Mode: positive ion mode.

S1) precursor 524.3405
122.0263 -> 21 <C3H8NO2S+>, 123.1184 -> 11, 131.0882 -> 8 <C7H15S+>, 133.1000 -> 13 <C10H13+>, 135.1166 -> 9 <C10H15+>, 145.0672 -> 14 <C7H13OS+>, 145.1006 -> 20 <C11H13+>, 147.1153 -> 20, 159.1194 -> 10 <C9H19S+>, 166.0907 -> 7
187.1461 -> 11, 189.1600 -> 6, 199.1475 -> 6 <C15H19+>, 213.1615 -> 12, 215.1747 -> 9, 227.1810 -> 8, 239.1713 -> 7, 239.1946 -> 6, 253.1973 -> 7 <C16H29S+>, 254.1996 -> 8
256.2200 -> 16, 293.2181 -> 6, 297.2451 -> 7 <C21H31N+•>, 337.2535 -> 10 <C21H37OS+>, 349.2867 -> 12 <C26H37+>, 367.2958 -> 8, 383.2807 -> 8, 468.3495 -> 11 <C27H50NO3S+ (loss of C2O2)>, 469.3481 -> 9, 470.3450 -> 6
488.3173 -> 7 <C29H46NO3S+ (loss of 2 H2O)>, 496.3136 -> 6, 506.3271 -> 62 <C29H48NO4S+ (loss of H2O)>, 507.3338 -> 22, 508.3252 -> 7, 524.3403 -> 100 <C29H50NO5S+ (precursor)>
-> Tentative composition C29H50NO5S+. Confidence 0.80. Retention 5.1 min.

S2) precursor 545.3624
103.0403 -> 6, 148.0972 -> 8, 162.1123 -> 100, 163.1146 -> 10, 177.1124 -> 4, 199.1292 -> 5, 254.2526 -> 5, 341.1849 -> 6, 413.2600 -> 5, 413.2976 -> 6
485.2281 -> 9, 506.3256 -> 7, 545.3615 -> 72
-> By mass alone: 162.1123 C7H16NO3+, 148.0972 C6H14NO3+. Ranked ion formulas (unconfirmed): C28H53N2O6S+, score 0.18. Retention 5.4 min.

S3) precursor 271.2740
123.1161 -> 5 <C9H15+>, 151.1484 -> 4, 175.1112 -> 6, 183.1753 -> 7, 195.1369 -> 5, 254.2460 -> 52 <C16H32NO+ (loss of NH3)>, 255.1567 -> 6, 255.2499 -> 21, 256.2521 -> 7, 271.2737 -> 100 <C16H35N2O+ (precursor)>
-> [M+H]+ of C16H34N2O; a weak lead is putrescine-C12:0, CCCCCCCCCCCC(=O)NCCCCN or something close to it. A better scan would help confirm this. Confidence 0.60. Retention 5.1 min.
Ranked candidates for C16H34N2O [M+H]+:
- putrescine-C12:0, CCCCCCCCCCCC(=O)NCCCCN: 0.11
- 4-amino-N-dodecylbutanamide, CCCCCCCCCCCCNC(=O)CCCN: 0.07
- other: 0.82

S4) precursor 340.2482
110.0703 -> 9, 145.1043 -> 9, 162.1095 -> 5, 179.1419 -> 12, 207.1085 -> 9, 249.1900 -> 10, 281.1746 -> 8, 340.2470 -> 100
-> Tentative composition C19H34NO4+. Retention 5.1 min.

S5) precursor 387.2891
105.0718 -> 6, 119.0865 -> 17, 131.0849 -> 10 <C10H11+>, 133.0987 -> 5, 135.1141 -> 5, 141.0669 -> 6, 143.0842 -> 8, 145.0994 -> 13, 146.1079 -> 5, 157.0993 -> 13
159.1178 -> 12, 169.0982 -> 6, 171.1145 -> 8, 183.1176 -> 6, 185.1306 -> 9, 186.1366 -> 8, 197.1343 -> 6, 199.1474 -> 13 <C15H19+>, 200.1508 -> 8, 201.1619 -> 10
209.1312 -> 10 <C16H17+>, 211.1480 -> 10 <C16H19+>, 213.1637 -> 28 <C16H21+>, 227.1399 -> 9, 227.1804 -> 10, 239.1789 -> 8 <C18H23+>, 254.1993 -> 11, 259.1667 -> 8, 261.1906 -> 7, 319.2430 -> 16 <C24H31+ (loss of CH8O3)>
337.2546 -> 22, 338.2553 -> 7, 369.2779 -> 100 <C25H37O2+ (loss of H2O)>, 370.2812 -> 29, 371.2838 -> 6, 387.2895 -> 42 <C25H39O3+ (precursor)>
-> Tentative composition C25H39O3+. Another ion of the same compound would help confirm this. Confidence 0.87. Retention 5.9 min.

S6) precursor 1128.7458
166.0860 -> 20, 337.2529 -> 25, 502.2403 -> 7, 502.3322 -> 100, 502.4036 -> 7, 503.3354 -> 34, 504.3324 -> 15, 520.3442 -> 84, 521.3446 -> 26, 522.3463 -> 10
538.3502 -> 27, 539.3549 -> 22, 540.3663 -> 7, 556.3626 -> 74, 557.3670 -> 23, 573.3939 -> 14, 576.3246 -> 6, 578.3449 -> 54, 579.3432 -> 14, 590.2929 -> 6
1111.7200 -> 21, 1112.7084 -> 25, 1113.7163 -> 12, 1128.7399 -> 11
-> Composition C66H102N3O12+; not identified further. Another ion of the same compound would help confirm this. Some main peaks are unassigned, so the spectrum may be mixed. Retention 5.5 min.

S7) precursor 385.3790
107.0869 -> 3, 121.1038 -> 3, 132.0109 -> 7, 147.1156 -> 5 <C11H15+>, 149.1348 -> 3, 159.1107 -> 4, 310.1885 -> 6, 347.7816 -> 5, 350.3404 -> 7 <C23H44NO+ (loss of H2O + NH3)>, 351.2982 -> 3
367.3674 -> 54 <C23H47N2O+ (loss of H2O)>, 368.3703 -> 9, 369.3155 -> 6, 385.3790 -> 100 <C23H49N2O2+ (precursor)>
-> Tentative composition C23H49N2O2+. Confidence 0.84. Retention 5.6 min.

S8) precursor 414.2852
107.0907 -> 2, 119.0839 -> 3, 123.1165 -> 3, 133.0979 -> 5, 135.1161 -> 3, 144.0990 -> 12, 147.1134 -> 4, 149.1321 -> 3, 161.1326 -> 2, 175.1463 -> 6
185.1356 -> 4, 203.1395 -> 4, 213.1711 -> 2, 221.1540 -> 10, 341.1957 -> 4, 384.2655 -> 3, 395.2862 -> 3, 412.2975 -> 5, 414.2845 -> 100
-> By mass alone: 161.1326 C12H17+, 149.1321 C11H17+, 135.1161 C10H15+, 123.1165 C9H15+. Retention 5.1 min.

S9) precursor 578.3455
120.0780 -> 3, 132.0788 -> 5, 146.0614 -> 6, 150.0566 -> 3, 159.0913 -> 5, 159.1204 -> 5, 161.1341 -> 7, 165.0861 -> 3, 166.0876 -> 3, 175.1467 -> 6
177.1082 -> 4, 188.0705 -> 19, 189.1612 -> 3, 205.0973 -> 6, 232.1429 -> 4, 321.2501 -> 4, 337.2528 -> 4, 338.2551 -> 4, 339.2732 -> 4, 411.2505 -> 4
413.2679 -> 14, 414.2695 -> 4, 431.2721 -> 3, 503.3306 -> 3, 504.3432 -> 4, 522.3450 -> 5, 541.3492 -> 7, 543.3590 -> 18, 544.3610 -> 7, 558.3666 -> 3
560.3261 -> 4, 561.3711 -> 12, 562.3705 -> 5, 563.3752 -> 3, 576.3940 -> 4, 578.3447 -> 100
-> Tentative composition C33H49NNaO6+. Retention 5.5 min.

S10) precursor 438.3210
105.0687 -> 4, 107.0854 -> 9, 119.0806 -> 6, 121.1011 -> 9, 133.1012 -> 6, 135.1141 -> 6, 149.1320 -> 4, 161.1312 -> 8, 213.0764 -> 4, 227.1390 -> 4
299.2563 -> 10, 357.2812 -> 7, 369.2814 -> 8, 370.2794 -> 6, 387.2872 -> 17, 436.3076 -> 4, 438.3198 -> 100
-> Tentative composition C25H44NO5+. Retention 5.9 min.

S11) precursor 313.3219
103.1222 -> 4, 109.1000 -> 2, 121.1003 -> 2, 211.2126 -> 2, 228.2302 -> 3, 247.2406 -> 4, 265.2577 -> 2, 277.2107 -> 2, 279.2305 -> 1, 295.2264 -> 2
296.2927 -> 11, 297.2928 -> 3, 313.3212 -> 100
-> C19H41N2O+; most likely C19H40N2O as [M+H]+. No structure assigned. Retention 5.8 min.

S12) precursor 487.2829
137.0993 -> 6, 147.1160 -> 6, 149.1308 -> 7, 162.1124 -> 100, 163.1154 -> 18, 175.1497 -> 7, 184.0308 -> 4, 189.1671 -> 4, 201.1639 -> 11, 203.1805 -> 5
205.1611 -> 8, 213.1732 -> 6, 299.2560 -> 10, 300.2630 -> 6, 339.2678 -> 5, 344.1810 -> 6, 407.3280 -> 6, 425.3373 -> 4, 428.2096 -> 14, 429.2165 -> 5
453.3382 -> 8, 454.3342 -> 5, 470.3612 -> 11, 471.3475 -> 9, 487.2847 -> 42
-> Neutral losses: C3H9N to 428.2096. By mass alone: 162.1124 C7H16NO3+, 147.1160 C11H15+. Retention 5.7 min.

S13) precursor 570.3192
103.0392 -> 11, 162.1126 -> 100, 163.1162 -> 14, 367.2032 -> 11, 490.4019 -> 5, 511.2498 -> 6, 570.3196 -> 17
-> By mass alone: 162.1126 C7H16NO3+, 103.0392 C4H7O3+. Retention 5.6 min.

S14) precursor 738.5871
183.1762 -> 6, 224.2377 -> 16 <C15H30N+>, 236.2325 -> 5, 254.2472 -> 100 <C16H32NO+>, 255.2539 -> 15, 256.2486 -> 8, 272.2581 -> 47 <C16H34NO2+>, 273.2617 -> 15, 738.5903 -> 9 <C43H80NO8+ (precursor)>
-> Likely the lipid HexCer 37:3;O2 (C43H79NO8, [M+H]+). Confidence 0.72. Retention 5.4 min.

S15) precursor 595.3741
102.0676 -> 11, 117.0898 -> 11 <C6H13O2+>, 124.0792 -> 11, 133.0852 -> 30, 146.0612 -> 8, 146.0933 -> 15, 149.0958 -> 9 <C10H13O+>, 155.0979 -> 8, 159.0901 -> 22, 177.1124 -> 47
178.1132 -> 10, 188.0699 -> 100 <C11H10NO2+>, 189.0745 -> 15, 190.1203 -> 12, 197.1316 -> 10 <C15H17+>, 199.1244 -> 15, 199.1458 -> 8, 205.0970 -> 61 <C11H13N2O2+>, 206.1005 -> 13, 209.1321 -> 26 <C16H17+>
211.1468 -> 18 <C16H19+>, 213.1652 -> 12, 221.1401 -> 17, 227.1403 -> 16, 265.1627 -> 12 <C12H25O6+>, 319.2440 -> 15, 320.2435 -> 8 <C16H34NO5+>, 337.2519 -> 25 <C24H33O+>, 541.3420 -> 97 <C35H45N2O3+ (loss of 3 H2O)>, 542.3438 -> 55 <C32H48NO6+ (loss of C3H3N)>
543.3503 -> 17, 559.3519 -> 60 <C35H47N2O4+ (loss of 2 H2O)>, 560.3536 -> 27, 577.3638 -> 30 <C35H49N2O5+ (loss of H2O)>, 578.3661 -> 13, 595.3726 -> 23 <C35H51N2O6+ (precursor)>
-> [M+H]+ of C35H50N2O6; probably Trp-CA, CC(CCC(=O)NC(Cc1c[nH]c2ccccc12)C(=O)O)C1CCC2C3C(O)CC4CC(O)CCC4(C)C3CC(O)C12C or a near isomer. Confidence 0.88. Retention 5.0 min.
Ranked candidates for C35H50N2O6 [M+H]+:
- Trp-CA, CC(CCC(=O)NC(Cc1c[nH]c2ccccc12)C(=O)O)C1CCC2C3C(O)CC4CC(O)CCC4(C)C3CC(O)C12C: 0.34
- CC(CCC(=O)n1cc(CC(N)C(=O)O)c2ccccc21)C1CCC2C3C(O)CC4CC(O)CCC4(C)C3CC(O)C12C: 0.04
- other: 0.62

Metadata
Sample origin: Homo sapiens
Instrument: maXis
Study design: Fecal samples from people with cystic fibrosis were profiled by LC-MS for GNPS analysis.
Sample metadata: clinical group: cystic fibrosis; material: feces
Study: CF Fecal study
